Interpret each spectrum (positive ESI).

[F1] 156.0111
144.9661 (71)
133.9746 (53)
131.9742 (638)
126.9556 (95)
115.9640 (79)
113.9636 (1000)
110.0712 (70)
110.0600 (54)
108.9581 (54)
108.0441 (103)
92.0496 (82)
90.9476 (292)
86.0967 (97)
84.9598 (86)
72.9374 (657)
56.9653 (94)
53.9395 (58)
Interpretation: Likely inorganic or metal-containing ion. tR 141 s.

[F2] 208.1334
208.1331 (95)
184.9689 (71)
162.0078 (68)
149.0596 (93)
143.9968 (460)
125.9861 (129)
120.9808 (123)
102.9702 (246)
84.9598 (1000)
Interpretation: Best ion formula, uncertain: C12H18NO2+. Much of the strong signal is not assigned to this ion. tR 145 s.

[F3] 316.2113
316.2120 (419) [C16H30NO5+ (precursor)]
250.9357 (44)
232.9284 (62)
150.0626 (51)
149.0595 (297) [C9H9O2+]
123.1167 (234) [C9H15+]
115.0389 (53) [C5H7O3+]
105.0335 (45) [C7H5O+]
102.0913 (1000) [C5H12NO+]
Interpretation: Likely formula C16H29NO5 ([M+H]+, ion C16H30NO5+). tR 145 s.
Possible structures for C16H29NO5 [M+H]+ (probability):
- COC(=O)CCC(=O)OCCN1C(C)(C)CC(O)CC1(C)C, p=0.21
- COC(=O)CCC(=O)OC1CC(C)(C)N(CCO)C(C)(C)C1 (in silico), p=0.06
- something else, p=0.73

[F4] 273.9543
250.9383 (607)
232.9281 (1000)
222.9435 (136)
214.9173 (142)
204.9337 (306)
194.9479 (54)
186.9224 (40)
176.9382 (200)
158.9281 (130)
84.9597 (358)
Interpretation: Likely inorganic or metal-containing ion. tR 146 s.

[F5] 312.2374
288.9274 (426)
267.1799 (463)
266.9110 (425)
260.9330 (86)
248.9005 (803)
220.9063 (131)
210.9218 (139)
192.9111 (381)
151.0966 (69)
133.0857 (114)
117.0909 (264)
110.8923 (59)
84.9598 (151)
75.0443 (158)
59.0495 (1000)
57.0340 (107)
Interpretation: Best ion formula, uncertain: C14H34NO6+. Much of the strong signal is not assigned to this ion. tR 147 s.

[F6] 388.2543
371.2269 (178) [C16H35O9+]
221.7612 (46)
177.1121 (83) [C8H17O4+ (*CCOCCOCCOCCO)]
133.0858 (568) [C6H13O3+ (*CCOCCOCCO)]
89.0597 (1000) [C4H9O2+ (*CCOCCO)]
Interpretation: [M+NH4]+ of C16H34O9, probably Octaethylene glycol, OCCOCCOCCOCCOCCOCCOCCOCCO. tR 147 s.
Possible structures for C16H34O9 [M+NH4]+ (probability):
- Octaethylene glycol, OCCOCCOCCOCCOCCOCCOCCOCCO, p=0.89
- something else, p=0.11

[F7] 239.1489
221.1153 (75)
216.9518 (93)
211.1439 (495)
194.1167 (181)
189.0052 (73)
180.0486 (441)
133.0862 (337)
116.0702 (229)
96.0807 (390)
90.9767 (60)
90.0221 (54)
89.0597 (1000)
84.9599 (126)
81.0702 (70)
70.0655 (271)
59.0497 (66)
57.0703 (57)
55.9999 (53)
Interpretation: Fragments with one fitting formula: 133.0862 C6H13O3+, 116.0702 C5H10NO2+, 96.0807 C6H10N+, 89.0597 C4H9O2+, 70.0655 C4H8N+, 59.0497 C3H7O+, 57.0703 C4H9+. No confident formula. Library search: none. tR 148 s.

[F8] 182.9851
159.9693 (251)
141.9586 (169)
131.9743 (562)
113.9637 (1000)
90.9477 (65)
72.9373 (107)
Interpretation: Likely inorganic or metal-containing ion. tR 149 s.

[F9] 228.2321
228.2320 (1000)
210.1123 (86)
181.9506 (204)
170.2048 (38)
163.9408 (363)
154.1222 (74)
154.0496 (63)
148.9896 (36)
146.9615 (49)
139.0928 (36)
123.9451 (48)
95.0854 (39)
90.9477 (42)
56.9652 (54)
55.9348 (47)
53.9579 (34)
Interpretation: Likely inorganic or metal-containing ion. This scan alone may not settle the call. tR 149 s.

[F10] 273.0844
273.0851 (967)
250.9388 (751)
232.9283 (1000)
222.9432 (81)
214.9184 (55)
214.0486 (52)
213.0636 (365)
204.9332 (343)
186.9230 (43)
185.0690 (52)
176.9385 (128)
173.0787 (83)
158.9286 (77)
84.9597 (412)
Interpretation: Composition C12H14N2NaO4+; not identified further. This ion alone may not settle the call. tR 149 s.

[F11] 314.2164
297.1905 (347) [C13H29O7+]
204.9341 (42)
177.1116 (48)
149.0598 (982) [C9H9O2+]
147.1017 (194) [C7H15O3+ (*CCOCCOCCOC)]
133.0856 (379) [C6H13O3+]
105.0331 (146) [C7H5O+]
103.0754 (1000) [C5H11O2+ (*CCOCCOC)]
89.0598 (522) [C4H9O2+]
59.0496 (513) [C3H7O+]
Interpretation: [M+NH4]+ of C13H28O7, probably hexaethylene glycol monomethyl ether, COCCOCCOCCOCCOCCOCCO. Class: Organooxygen compounds. tR 149 s.
Possible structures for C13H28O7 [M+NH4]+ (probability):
- hexaethylene glycol monomethyl ether, COCCOCCOCCOCCOCCOCCO, p=0.73
- something else, p=0.27

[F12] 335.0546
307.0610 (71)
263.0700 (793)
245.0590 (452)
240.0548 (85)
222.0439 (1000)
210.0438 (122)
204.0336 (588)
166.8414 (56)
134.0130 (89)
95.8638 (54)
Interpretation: Reads as calcium adduct ion (CaC13H15N2O6+). tR 150 s.

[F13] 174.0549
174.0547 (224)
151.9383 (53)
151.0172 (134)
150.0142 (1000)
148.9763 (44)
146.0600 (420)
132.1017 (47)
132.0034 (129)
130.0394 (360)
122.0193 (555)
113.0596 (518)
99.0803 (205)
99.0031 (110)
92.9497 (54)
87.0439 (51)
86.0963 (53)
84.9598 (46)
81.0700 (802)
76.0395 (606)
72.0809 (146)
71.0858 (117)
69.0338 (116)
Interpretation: Best ion formula, uncertain: C10H8NO2+. The call may need more than this one scan. Much of the strong signal is not assigned to this ion. tR 150 s.

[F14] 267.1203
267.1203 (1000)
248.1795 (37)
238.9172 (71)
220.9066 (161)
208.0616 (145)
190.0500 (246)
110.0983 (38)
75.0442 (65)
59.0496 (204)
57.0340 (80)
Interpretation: Best ion formula, uncertain: C12H20NaO5+. This ion alone may not settle the call. tR 150 s.

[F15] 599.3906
599.3903 (534) [C31H55N2O9+ (precursor)]
499.3004 (75) [C25H43N2O8+]
302.1940 (68)
298.2004 (354) [C16H28NO4+]
285.1805 (89) [C14H25N2O4+]
242.1387 (47) [C12H20NO4+]
217.1270 (45)
216.1232 (1000) [C10H18NO4+]
202.1071 (125) [C9H16NO4+]
184.1696 (793) [C11H22NO+]
166.1596 (84) [C11H20N+]
159.0651 (229) [C7H11O4+]
123.1167 (329) [C9H15+]
102.0914 (90) [C5H12NO+]
84.0809 (443) [C5H10N+]
81.0701 (101) [C6H9+]
Interpretation: Best ion formula, uncertain: C31H55N2O9+. tR 152 s.

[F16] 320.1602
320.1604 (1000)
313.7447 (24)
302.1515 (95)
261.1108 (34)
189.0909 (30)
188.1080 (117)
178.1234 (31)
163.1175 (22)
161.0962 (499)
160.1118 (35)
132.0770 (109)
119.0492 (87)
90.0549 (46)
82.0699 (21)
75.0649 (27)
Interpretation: Tentative formulas, best first: C16H22N3O4+ (score 0.90, explains 59%). Top candidate: [M+H]+ of C16H21N3O4. Under C16H22N3O4+: fragments: 189.0909 C12H13O2+, 188.1080 C12H14NO+, 178.1234 C11H16NO+, 161.0962 C11H13O+, 160.1118 C11H14N+, 132.0770 C4H10N3O2+, 119.0492 C8H7O+, 90.0549 C3H8NO2+. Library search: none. tR 152 s.
